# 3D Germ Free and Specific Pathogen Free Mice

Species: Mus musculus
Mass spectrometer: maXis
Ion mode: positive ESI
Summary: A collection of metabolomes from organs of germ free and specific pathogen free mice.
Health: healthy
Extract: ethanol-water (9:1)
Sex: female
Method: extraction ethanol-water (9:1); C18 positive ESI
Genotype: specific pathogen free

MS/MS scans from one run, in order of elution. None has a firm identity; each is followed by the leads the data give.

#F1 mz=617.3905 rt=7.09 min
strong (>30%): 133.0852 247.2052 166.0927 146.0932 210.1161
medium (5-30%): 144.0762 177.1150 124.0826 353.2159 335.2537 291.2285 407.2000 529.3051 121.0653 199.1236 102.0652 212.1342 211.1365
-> Small ions: 144.0762 C5H10N3O2+, 121.0653 C8H9O+, 102.0652 C3H8N3O+. No formula scored well. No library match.

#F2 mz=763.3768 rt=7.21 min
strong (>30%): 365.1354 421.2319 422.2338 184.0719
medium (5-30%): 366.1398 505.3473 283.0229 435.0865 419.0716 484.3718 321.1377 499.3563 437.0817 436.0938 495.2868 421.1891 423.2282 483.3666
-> No formula scored well. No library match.

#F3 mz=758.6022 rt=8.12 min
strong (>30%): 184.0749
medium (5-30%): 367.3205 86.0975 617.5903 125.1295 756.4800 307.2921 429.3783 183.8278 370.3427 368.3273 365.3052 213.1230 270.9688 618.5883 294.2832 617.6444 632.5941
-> Ion formula probably C43H85NO7P+.
Annotated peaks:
  632.5941: C41H78NO3+
  617.5903: C41H77O3+
  367.3205: C23H43O3+
  365.3052: C23H41O3+
  184.0749: C12H10NO+

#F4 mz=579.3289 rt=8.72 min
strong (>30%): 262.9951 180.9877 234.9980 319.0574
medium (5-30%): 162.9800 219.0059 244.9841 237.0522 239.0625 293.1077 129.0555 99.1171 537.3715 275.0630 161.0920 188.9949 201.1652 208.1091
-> Small ions: 161.0920 C6H13N2O3+, 129.0555 C6H9O3+, 99.1171 C7H15+. No formula scored well. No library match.

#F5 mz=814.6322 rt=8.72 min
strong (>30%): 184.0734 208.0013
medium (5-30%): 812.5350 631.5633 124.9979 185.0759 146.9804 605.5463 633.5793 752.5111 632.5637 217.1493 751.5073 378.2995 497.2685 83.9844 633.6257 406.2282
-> Ion C46H89NO8P+, likely [M+H]+ of C46H88NO8P; structure open.
Annotated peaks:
  633.5793: C41H77O4+
  632.5637: C40H74NO4+
  631.5633: C41H75O4+
  378.2995: C23H40NO3+
  208.0013: C5H7NO6P+
  184.0734: C5H15NO4P+
